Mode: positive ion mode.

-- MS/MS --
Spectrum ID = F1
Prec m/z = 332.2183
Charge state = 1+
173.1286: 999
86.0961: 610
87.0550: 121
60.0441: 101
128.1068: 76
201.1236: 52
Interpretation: Tentatively Ser-Ile-Leu, CCC(C)C(NC(=O)C(N)CO)C(=O)NC(CC(C)C)C(=O)O or a related isomer (C15H29N3O5, [M+H]+). tR 4.0 min.
Structure candidates for C15H29N3O5 [M+H]+, most likely first: 0.16 Ser-Ile-Ile, CCC(C)C(NC(=O)C(NC(=O)C(N)CO)C(C)CC)C(=O)O; 0.10 Ser-Ile-Leu, CCC(C)C(NC(=O)C(N)CO)C(=O)NC(CC(C)C)C(=O)O; 0.04 Ser-Leu-Leu, CC(C)CC(NC(=O)C(CC(C)C)NC(=O)C(N)CO)C(=O)O; 0.04 Ser-Leu-Ile, CCC(C)C(NC(=O)C(CC(C)C)NC(=O)C(N)CO)C(=O)O; 0.66 something else

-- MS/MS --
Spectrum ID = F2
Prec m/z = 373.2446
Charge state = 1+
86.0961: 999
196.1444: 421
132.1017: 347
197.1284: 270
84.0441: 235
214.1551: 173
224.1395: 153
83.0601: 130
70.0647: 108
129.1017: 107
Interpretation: Tentatively Gln-Leu-Ile, CCC(C)C(NC(=O)C(CC(C)C)NC(=O)C(N)CCC(N)=O)C(=O)O or a related isomer (C17H32N4O5, [M+H]+). tR 3.9 min.
Structure candidates for C17H32N4O5 [M+H]+, most likely first: 0.08 Gln-Ile-Leu, CCC(C)C(NC(=O)C(N)CCC(N)=O)C(=O)NC(CC(C)C)C(=O)O; 0.05 Gln-Leu-Ile, CCC(C)C(NC(=O)C(CC(C)C)NC(=O)C(N)CCC(N)=O)C(=O)O; 0.05 Gln-Leu-Leu, CC(C)CC(NC(=O)C(CC(C)C)NC(=O)C(N)CCC(N)=O)C(=O)O; 0.82 something else

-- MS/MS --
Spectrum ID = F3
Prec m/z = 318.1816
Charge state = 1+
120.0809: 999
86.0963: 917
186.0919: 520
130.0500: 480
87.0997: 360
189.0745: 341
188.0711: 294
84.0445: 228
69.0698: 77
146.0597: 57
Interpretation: [M+H]+ of C17H23N3O3; probably H-ile-trp-oh, CCC(C)C(N)C(=O)NC(Cc1c[nH]c2ccccc12)C(=O)O or a near isomer. tR 3.9 min.
Structure candidates for C17H23N3O3 [M+H]+, most likely first: 0.19 H-ile-trp-oh, CCC(C)C(N)C(=O)NC(Cc1c[nH]c2ccccc12)C(=O)O; 0.81 something else

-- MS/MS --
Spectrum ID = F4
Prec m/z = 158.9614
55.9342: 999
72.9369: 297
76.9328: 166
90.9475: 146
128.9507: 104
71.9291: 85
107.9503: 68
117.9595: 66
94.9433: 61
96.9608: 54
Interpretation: Likely inorganic or metal-containing ion. tR 3.8 min.

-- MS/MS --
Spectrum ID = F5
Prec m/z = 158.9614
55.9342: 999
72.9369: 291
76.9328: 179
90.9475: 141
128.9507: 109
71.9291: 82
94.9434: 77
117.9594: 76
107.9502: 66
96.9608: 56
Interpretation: Likely inorganic or metal-containing ion. tR 3.9 min.

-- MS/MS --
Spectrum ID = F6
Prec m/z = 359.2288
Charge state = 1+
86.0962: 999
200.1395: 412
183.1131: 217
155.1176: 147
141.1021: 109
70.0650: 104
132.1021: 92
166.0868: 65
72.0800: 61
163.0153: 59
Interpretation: Tentatively Asn-Ile-Leu, CCC(C)C(NC(=O)C(N)CC(N)=O)C(=O)NC(CC(C)C)C(=O)O or a related isomer (C16H30N4O5, [M+H]+). Class: Polypeptides. tR 3.8 min.

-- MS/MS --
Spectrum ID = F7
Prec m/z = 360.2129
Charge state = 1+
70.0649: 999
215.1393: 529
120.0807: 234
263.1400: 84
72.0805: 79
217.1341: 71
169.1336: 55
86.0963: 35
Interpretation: C16H30N3O6+; most likely C16H29N3O6 as [M+H]+. No structure assigned. A better scan would help confirm this. tR 3.8 min.
Structure candidates for C16H29N3O6 [M+H]+, most likely first: 0.10 Ile-Asp-Ile, CCC(C)C(N)C(=O)NC(CC(=O)O)C(=O)NC(C(=O)O)C(C)CC; 0.07 Leu-Asp-Ile, CCC(C)C(NC(=O)C(CC(=O)O)NC(=O)C(N)CC(C)C)C(=O)O; 0.05 Ile-Asp-Leu, CCC(C)C(N)C(=O)NC(CC(=O)O)C(=O)NC(CC(C)C)C(=O)O; 0.04 Leu-Asp-Leu, CC(C)CC(N)C(=O)NC(CC(=O)O)C(=O)NC(CC(C)C)C(=O)O; 0.74 something else

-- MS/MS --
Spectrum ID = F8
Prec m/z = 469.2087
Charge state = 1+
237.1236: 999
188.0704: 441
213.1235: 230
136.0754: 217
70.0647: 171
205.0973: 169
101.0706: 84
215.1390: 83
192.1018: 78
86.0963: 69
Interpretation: Tentatively CC(O)C(N)C(=O)NC(Cc1ccc(O)cc1)C(=O)NC(Cc1c[nH]c2ccccc12)C(=O)O or a related isomer (C24H28N4O6, [M+H]+). tR 4.0 min.
Structure candidates for C24H28N4O6 [M+H]+, most likely first: 0.67 CC(O)C(N)C(=O)NC(Cc1ccc(O)cc1)C(=O)NC(Cc1c[nH]c2ccccc12)C(=O)O; 0.33 something else

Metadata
Source: Amycolatopsis japonicum
Mass spectrometer: Orbitrap ID-X
Preparation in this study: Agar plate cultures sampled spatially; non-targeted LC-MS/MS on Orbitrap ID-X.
Setting: agar plate
Project: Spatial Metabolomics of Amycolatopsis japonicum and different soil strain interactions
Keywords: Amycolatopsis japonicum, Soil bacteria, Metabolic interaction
